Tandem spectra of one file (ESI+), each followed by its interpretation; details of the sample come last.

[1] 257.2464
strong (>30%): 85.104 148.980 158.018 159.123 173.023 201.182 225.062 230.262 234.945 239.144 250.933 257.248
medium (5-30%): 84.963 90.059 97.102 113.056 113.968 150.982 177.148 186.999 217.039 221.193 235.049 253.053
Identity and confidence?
Tentative composition C16H33O2+. This scan alone may not settle the call. Some main peaks are unassigned, so the spectrum may be mixed. Retention time: 1.9 min.

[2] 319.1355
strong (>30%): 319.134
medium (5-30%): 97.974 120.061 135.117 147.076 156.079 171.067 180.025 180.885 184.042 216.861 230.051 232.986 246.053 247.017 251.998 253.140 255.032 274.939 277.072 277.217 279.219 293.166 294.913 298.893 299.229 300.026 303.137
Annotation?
Small ions: 147.076 C5H11N2O3+, 135.117 C10H15+. Retention time: 1.9 min.

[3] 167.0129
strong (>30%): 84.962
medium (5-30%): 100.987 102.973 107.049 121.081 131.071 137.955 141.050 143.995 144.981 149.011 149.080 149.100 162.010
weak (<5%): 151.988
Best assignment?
Likely inorganic or metal-containing ion. Retention time: 2.0 min.

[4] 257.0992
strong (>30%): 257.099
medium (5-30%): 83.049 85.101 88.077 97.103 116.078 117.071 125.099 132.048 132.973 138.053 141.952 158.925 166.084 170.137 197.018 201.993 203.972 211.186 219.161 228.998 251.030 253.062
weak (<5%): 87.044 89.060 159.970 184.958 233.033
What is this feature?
Small ions: 89.060 C4H9O2+, 87.044 C4H7O2+. Often a marker: 89.060 (polyethylene glycol unit); isomers are possible. Retention time: 2.0 min.

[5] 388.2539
strong (>30%): 89.060 [C4H9O2+ (*CCOCCO)] 133.085 [C6H13O3+ (*CCOCCOCCO)] 177.112 [C8H17O4+ (*CCOCCOCCOCCO)] 371.228 [C16H35O9+ (NH3 lost)]
medium (5-30%): 87.045 [C4H7O2+] 134.090 178.117 221.135 283.174 327.204 372.231 373.231
weak (<5%): 388.249
Best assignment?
Likely Octaethylene glycol, OCCOCCOCCOCCOCCOCCOCCOCCO (C16H34O9, [M+NH4]+). Likely class: Organooxygen compounds. Retention time: 2.4 min.
Chance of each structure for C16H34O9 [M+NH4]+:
  Octaethylene glycol, OCCOCCOCCOCCOCCOCCOCCOCCO (90%)
  something else (10%)

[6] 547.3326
strong (>30%): 89.060 [C4H9O2+ (*CCOCCO)] 133.086 [C6H13O3+ (*CCOCCOCCO)] 177.111 [C8H17O4+ (*CCOCCOCCOCCO)]
medium (5-30%): 87.044 [C4H7O2+] 103.039 [C4H7O3+] 134.091 221.137 [C10H21O5+ (*CCOCCOCCOCCOCCO)] 547.333 [C24H51O13+ (precursor)]
weak (<5%): 131.070 [C6H11O3+] 175.096 [C8H15O4+]
Identity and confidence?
Likely dodecaethylene glycol, OCCOCCOCCOCCOCCOCCOCCOCCOCCOCCOCCOCCO (C24H50O13, [M+H]+). Likely class: Organooxygen compounds. Retention time: 2.6 min.
Chance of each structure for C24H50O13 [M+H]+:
  dodecaethylene glycol, OCCOCCOCCOCCOCCOCCOCCOCCOCCOCCOCCOCCO (70%)
  something else (30%)

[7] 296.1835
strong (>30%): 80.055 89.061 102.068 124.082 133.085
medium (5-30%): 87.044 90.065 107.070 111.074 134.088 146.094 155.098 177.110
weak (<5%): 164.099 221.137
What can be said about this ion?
Small ions: 107.070 C4H11O3+, 87.044 C4H7O2+. Retention time: 2.6 min.

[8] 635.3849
strong (>30%): 89.060 [C4H9O2+ (*CCOCCO)] 133.086 [C6H13O3+ (*CCOCCOCCO)] 177.112 [C8H17O4+ (*CCOCCOCCOCCO)]
medium (5-30%): 87.045 [C4H7O2+] 131.071 [C6H11O3+] 134.089 175.096 [C8H15O4+] 221.138 [C10H21O5+ (*CCOCCOCCOCCOCCO)] 265.163 635.385 [C28H59O15+ (precursor)]
What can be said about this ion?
Likely HO-PEG14-OH, OCCOCCOCCOCCOCCOCCOCCOCCOCCOCCOCCOCCOCCOCCO (C28H58O15, [M+H]+). Likely class: Organooxygen compounds. Retention time: 2.7 min.
Chance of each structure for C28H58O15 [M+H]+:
  HO-PEG14-OH, OCCOCCOCCOCCOCCOCCOCCOCCOCCOCCOCCOCCOCCOCCO (80%)
  something else (20%)

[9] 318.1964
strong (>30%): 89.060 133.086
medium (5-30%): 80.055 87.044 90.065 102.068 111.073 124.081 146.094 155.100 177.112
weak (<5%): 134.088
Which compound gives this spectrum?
Small ions: 89.060 C4H9O2+, 87.044 C4H7O2+. Often a marker: 89.060 (polyethylene glycol unit); isomers are possible. Retention time: 2.7 min.

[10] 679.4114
strong (>30%): 89.060 [C4H9O2+] 133.086 [C6H13O3+] 177.112 [C8H17O4+]
medium (5-30%): 87.044 [C4H7O2+] 90.064 131.070 [C6H11O3+] 175.096 [C8H15O4+] 221.139 [C10H21O5+] 679.411 [C30H63O16+ (precursor)]
weak (<5%): 134.089 265.163 309.191 [C14H29O7+] 353.214
Annotation?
[M+H]+ of C30H62O16; best candidate, uncertain: HO-PEG15-OH, OCCOCCOCCOCCOCCOCCOCCOCCOCCOCCOCCOCCOCCOCCOCCO. Likely class: Organooxygen compounds. Retention time: 2.7 min.
Chance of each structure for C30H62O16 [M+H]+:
  HO-PEG15-OH, OCCOCCOCCOCCOCCOCCOCCOCCOCCOCCOCCOCCOCCOCCOCCO (69%)
  something else (31%)

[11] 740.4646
strong (>30%): 89.060 [C4H9O2+] 133.086 [C6H13O3+] 177.113 [C8H17O4+] 723.436 [C32H67O17+ (NH3 lost)] 740.463 [C32H70NO17+ (precursor)]
medium (5-30%): 87.044 [C4H7O2+] 103.037 131.070 [C6H11O3+] 175.098 [C11H13NO+•] 221.137 309.192 353.219 397.237 [C25H33O4+] 485.297 724.437 725.451
weak (<5%): 107.072 178.115 191.092 [C8H15O5+] 265.161 283.177 327.193 416.261 737.418
Best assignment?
[M+NH4]+ of C32H66O17; best candidate, uncertain: HO-PEG16-OH, OCCOCCOCCOCCOCCOCCOCCOCCOCCOCCOCCOCCOCCOCCOCCOCCO. Likely class: Organooxygen compounds. Retention time: 2.7 min.
Chance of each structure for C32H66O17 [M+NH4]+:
  HO-PEG16-OH, OCCOCCOCCOCCOCCOCCOCCOCCOCCOCCOCCOCCOCCOCCOCCOCCO (67%)
  something else (33%)

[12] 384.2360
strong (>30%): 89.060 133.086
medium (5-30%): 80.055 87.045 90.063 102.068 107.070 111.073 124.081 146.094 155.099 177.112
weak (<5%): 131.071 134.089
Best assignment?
Small ions: 133.086 C6H13O3+, 107.070 C4H11O3+, 89.060 C4H9O2+, 87.045 C4H7O2+. Often a marker: 133.086 (polyethylene glycol unit), 89.060 (polyethylene glycol unit); isomers are possible. Retention time: 2.7 min.

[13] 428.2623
strong (>30%): 89.060 [C4H9O2+] 133.086 [C6H13O3+] 177.113 [C8H17O4+]
medium (5-30%): 80.055 87.044 [C4H7O2+] 102.068 124.082 144.076 146.094 155.100
weak (<5%): 90.063 166.091 221.138 [C10H21O5+]
Annotation?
Tentative composition C22H38NO7+. This scan alone may not settle the call. Retention time: 2.7 min.

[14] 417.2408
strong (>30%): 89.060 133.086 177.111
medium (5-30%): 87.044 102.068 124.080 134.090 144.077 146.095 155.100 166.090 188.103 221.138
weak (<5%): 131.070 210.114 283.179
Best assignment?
Likely magnesium adduct ion: MgC13H37N4O9+. Retention time: 2.7 min.

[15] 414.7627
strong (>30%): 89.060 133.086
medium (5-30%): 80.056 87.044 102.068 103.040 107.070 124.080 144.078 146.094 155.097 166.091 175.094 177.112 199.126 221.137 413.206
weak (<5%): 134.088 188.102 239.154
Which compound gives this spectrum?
Small ions: 133.086 C6H13O3+, 107.070 C4H11O3+, 89.060 C4H9O2+, 87.044 C4H7O2+. Often a marker: 133.086 (polyethylene glycol unit), 89.060 (polyethylene glycol unit); isomers are possible. Retention time: 2.7 min.

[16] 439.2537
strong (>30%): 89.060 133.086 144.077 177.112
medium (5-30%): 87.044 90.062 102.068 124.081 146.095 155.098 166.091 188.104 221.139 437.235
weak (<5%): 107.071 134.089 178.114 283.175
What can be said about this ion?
Formula candidates: C20H39O10+ (score 0.59, explains 55%). Top candidate: [M+H]+ of C20H38O10. Assuming C20H39O10+: peaks explained: 283.175 C12H27O7+, 221.139 C10H21O5+, 177.112 C8H17O4+, 133.086 C6H13O3+, 107.071 C4H11O3+, 89.060 C4H9O2+, 87.044 C4H7O2+. Retention time: 2.8 min.

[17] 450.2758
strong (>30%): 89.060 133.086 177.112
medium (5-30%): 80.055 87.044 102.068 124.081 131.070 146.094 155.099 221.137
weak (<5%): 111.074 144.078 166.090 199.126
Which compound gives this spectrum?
Small ions: 133.086 C6H13O3+, 131.070 C6H11O3+, 89.060 C4H9O2+, 87.044 C4H7O2+. Often a marker: 133.086 (polyethylene glycol unit), 89.060 (polyethylene glycol unit); isomers are possible. Retention time: 2.8 min.

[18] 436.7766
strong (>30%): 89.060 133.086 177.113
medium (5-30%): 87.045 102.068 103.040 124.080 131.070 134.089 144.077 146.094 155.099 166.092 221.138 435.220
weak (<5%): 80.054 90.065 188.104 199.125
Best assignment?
Small ions: 144.077 C5H10N3O2+, 133.086 C6H13O3+, 131.070 C6H11O3+, 89.060 C4H9O2+. Often a marker: 133.086 (polyethylene glycol unit), 89.060 (polyethylene glycol unit); isomers are possible. Retention time: 2.8 min.

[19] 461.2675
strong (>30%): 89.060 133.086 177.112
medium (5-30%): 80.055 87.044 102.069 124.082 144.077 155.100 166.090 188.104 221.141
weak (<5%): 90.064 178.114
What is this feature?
Small ions: 133.086 C6H13O3+, 89.060 C4H9O2+, 87.044 C4H7O2+. Often a marker: 133.086 (polyethylene glycol unit), 89.060 (polyethylene glycol unit); isomers are possible. Retention time: 2.8 min.

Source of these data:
Organism: Homo sapiens
Acquired on: maXis
Preparation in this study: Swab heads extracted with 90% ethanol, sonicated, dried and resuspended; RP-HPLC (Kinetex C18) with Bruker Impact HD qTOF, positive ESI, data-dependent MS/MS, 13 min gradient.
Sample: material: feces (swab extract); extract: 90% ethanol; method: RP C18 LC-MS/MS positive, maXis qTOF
Title: AMG 500 antibiotics 09222016
